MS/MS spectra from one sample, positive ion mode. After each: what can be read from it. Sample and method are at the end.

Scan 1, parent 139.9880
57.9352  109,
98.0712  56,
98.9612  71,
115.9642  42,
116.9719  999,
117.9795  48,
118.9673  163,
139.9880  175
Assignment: Reads as inorganic or metal-containing ion. Confidence 0.80. Retention 7.7 min.

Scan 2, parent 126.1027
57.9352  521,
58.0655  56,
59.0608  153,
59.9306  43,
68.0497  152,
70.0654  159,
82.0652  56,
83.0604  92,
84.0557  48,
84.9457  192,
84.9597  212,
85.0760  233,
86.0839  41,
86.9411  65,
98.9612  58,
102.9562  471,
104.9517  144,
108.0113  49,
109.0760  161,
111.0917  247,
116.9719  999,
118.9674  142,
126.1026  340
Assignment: Ion C6H12N3+, likely [M+H]+ of C6H11N3; structure open. Much of the strong signal is not assigned to this ion. Retention 7.7 min.

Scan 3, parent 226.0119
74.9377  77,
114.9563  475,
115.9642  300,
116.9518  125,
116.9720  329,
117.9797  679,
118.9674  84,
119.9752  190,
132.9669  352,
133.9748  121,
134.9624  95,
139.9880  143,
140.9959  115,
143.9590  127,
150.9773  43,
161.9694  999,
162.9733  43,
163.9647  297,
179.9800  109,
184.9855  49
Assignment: Reads as inorganic or metal-containing ion. Confidence 0.80. Retention 7.8 min.

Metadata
Organism or sample type: Mus musculus
Acquired on: Q-Exactive
Study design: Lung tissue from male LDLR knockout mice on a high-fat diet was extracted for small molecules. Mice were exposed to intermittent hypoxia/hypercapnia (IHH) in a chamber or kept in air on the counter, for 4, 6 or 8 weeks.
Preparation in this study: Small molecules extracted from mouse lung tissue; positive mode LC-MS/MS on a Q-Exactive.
Setting: In chamber
Genotype: LDLR knockout
Material: lung tissue
Latitude and longitude as deposited: 32.84 N, 117.26 W
Treatment: intermittent hypoxia/hypercapnia (IHH)
Method: positive mode LC-MS/MS, Q-Exactive
Time: 4 weeks
Medium: high-fat diet
Study: Mouse Lung Tissue Extract
